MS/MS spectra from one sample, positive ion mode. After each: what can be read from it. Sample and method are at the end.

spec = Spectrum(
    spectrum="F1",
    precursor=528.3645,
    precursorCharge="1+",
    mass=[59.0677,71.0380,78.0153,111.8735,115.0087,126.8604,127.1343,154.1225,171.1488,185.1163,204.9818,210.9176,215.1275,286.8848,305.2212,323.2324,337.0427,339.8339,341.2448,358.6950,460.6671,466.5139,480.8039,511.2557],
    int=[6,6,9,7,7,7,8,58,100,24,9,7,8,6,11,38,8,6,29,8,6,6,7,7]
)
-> Not annotated. RT = 5.8 min

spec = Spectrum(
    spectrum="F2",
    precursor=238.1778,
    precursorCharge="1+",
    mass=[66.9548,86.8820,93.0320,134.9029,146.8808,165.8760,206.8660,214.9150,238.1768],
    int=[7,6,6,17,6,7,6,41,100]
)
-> Ion formula C12H25NNaO2+; adduct and structure open. Another ion of the same compound would help confirm this. RT = 5.9 min

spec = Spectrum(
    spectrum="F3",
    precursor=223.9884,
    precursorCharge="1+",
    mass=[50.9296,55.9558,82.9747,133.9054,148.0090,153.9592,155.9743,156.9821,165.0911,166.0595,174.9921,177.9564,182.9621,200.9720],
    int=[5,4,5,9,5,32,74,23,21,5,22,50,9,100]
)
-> Reads as inorganic or metal-containing ion. (p = 0.80). RT = 2.6 min

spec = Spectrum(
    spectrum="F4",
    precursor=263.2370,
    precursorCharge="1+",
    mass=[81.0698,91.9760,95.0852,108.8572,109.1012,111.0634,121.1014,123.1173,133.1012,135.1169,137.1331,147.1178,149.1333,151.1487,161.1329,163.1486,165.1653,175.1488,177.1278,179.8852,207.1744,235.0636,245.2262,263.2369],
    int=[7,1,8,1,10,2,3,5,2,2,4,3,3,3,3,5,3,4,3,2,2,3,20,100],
    label=["C6H9+","","C7H11+","","C8H13+","","C9H13+","C9H15+","C10H13+","C10H15+","C10H17+","","","C11H19+","C12H17+","C12H19+","","","C12H17O+ (loss of C6H14)","","C14H23O+ (loss of C4H8)","","C18H29+ (loss of H2O)","C18H31O+ precursor"]
)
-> C18H31O+; most likely C18H32O2 as [M+H-H2O]+. No structure assigned. Class: Fatty Acyls. (p = 0.78). RT = 9.6 min

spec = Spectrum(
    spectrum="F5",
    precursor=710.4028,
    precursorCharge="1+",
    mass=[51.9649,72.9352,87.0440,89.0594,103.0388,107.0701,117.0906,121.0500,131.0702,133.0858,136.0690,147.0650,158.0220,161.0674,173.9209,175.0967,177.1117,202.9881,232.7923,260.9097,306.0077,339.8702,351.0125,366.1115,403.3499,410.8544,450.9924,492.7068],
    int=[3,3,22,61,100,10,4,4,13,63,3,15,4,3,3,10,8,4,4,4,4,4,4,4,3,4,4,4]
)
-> Not annotated. RT = 4.5 min

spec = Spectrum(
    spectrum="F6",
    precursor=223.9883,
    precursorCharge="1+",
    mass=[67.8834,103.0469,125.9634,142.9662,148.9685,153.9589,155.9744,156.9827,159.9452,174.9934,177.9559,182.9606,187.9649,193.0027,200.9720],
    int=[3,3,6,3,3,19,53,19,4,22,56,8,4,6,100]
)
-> Reads as inorganic or metal-containing ion. (p = 0.80). RT = 7.8 min

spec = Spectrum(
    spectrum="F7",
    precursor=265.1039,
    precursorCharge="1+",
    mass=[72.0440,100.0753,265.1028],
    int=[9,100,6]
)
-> Ranked ion formulas (unconfirmed): C10H21N2O2S2+, score 0.21. RT = 7.7 min

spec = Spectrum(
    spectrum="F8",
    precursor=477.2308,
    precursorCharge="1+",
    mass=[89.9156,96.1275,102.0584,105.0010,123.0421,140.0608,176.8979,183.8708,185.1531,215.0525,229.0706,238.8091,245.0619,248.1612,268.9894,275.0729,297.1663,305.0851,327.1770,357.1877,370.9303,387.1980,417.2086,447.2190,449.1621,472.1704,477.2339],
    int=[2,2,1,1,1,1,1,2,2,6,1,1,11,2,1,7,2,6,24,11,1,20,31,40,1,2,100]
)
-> Ranked ion formulas (unconfirmed): C26H37O6S+, score 0.60. Assuming C26H37O6S+: peaks explained: 447.2190 C25H35O5S+, 417.2086 C24H33O4S+, 387.1980 C23H31O3S+, 357.1877 C22H29O2S+, 327.1770 C21H27OS+, 297.1663 C20H25S+, 275.0729 C15H15O3S+, 245.0619 C14H13O2S+, 215.0525 C13H11OS+, 185.1531 C11H21O2+. Mass differences fit CH2O to 447.2190, C2H4O2 to 417.2086. RT = 9.7 min

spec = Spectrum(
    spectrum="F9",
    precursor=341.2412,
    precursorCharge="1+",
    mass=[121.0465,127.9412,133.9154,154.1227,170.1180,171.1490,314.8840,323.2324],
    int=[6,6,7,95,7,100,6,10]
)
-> Unknown. RT = 4.9 min

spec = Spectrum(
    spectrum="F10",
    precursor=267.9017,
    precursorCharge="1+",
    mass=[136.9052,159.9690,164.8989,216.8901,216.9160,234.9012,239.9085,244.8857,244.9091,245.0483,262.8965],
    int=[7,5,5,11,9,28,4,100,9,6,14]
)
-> Reads as inorganic or metal-containing ion. (p = 0.80). RT = 2.8 min

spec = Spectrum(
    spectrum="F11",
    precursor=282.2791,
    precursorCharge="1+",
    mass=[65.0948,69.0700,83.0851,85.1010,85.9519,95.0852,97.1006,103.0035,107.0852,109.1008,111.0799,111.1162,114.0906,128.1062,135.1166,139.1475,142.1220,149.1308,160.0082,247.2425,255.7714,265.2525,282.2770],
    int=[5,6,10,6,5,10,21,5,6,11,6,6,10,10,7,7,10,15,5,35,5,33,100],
    label=["","C5H9+","C6H11+","C6H13+","","C7H11+","C7H13+","","C8H11+","C8H13+","C7H11O+","C8H15+","C6H12NO+","C7H14NO+","C10H15+","C10H19+","C8H16NO+","","","C18H31+ (loss of H2O + NH3)","","C18H33O+ (loss of NH3)","C18H36NO+ precursor"]
)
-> Tentatively the lipid FA 18:1 amide (C18H35NO, [M+H]+). (p = 0.62). RT = 9.4 min

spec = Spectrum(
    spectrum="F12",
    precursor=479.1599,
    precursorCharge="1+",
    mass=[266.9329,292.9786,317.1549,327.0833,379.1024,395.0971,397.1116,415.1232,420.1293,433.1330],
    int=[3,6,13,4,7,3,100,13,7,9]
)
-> Ranked ion formulas (unconfirmed): C17H33N2NaO8PS+, score 0.08. RT = 8.5 min

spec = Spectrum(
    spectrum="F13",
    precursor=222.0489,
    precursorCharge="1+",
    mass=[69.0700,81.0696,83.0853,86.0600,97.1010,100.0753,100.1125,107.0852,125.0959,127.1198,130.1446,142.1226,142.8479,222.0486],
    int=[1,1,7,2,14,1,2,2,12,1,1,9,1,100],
    label=["C5H9+","C6H9+","C6H11+","C4H8NO+","C7H13+","C5H10NO+","C6H14N+","C8H11+","","","","C8H16NO+ (loss of HBr)","","C8H17BrNO+ precursor"]
)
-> Tentatively 8-bromooctanamide, NC(=O)CCCCCCCBr (C8H16BrNO, [M+H]+). Class: Fatty Acyls. (p = 0.50). RT = 6.1 min.
Structure candidates for C8H16BrNO [M+H]+, most likely first: 8-bromooctanamide, NC(=O)CCCCCCCBr: 50%; something else: 50%

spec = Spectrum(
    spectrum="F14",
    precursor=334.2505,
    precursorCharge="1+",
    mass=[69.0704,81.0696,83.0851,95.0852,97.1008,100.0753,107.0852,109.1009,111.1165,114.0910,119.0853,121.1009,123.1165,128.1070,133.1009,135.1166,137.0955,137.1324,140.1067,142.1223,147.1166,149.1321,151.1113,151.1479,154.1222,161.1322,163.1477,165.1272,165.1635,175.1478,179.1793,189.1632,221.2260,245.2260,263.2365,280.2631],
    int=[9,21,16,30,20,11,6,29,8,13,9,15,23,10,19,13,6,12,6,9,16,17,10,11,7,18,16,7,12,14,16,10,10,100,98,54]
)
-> Unassigned. RT = 9.5 min

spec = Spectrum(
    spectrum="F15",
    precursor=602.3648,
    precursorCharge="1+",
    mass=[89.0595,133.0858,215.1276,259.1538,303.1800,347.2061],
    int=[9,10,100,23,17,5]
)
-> Unassigned. RT = 6.0 min

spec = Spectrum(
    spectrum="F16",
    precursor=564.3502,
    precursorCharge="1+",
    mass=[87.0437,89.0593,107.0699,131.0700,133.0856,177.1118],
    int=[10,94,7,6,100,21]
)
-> C24H52NO13+; most likely C24H48O13 as [M+NH4]+. No structure assigned. The selected precursor is its M+2 isotope peak. (p = 0.71). RT = 4.0 min

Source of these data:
Mass spectrometer: LTQ Orbitrap Elite
Run type: blank
Title: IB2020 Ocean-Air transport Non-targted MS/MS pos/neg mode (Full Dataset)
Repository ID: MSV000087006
